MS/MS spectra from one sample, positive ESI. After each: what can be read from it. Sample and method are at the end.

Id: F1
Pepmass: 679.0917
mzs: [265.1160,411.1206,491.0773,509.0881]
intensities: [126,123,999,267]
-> No annotation. Energy setting: 20.

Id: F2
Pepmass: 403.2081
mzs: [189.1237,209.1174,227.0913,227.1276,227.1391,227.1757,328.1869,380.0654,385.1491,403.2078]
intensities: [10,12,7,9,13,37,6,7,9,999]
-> Neutral losses: C6H8O6 to 227.1757. Formula candidates: C18H31N2O8+, score 0.60. Assuming C18H31N2O8+: assigned ions: 227.1757 C12H23N2O2+, 227.1391 C11H19N2O3+, 227.1276 C12H19O4+, 227.0913 C11H15O5+, 209.1174 C12H17O3+, 189.1237 C8H17N2O3+. Energy setting: 10.

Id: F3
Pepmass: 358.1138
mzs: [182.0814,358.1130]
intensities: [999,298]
annotation: ["C9H12NO3+","precursor"]
-> Likely formula C15H19NO9 ([M+H]+, ion C15H20NO9+). Confidence 0.71. Energy setting: 10.
Ranked candidates for C15H19NO9 [M+H]+: 0.26 COc1cc(NC(C)=O)ccc1OC1OC(C(=O)O)C(O)C(O)C1O | 0.26 CC(=O)Nc1cc(O)c(C)cc1OC1OC(C(=O)O)C(O)C(O)C1O | 0.09 2-methoxyacetaminophen glucuronide, COc1cc(OC2OC(C(=O)O)C(O)C(O)C2O)ccc1NC(C)=O | 0.39 other

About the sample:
Organism listed for the study: Homo sapiens
Data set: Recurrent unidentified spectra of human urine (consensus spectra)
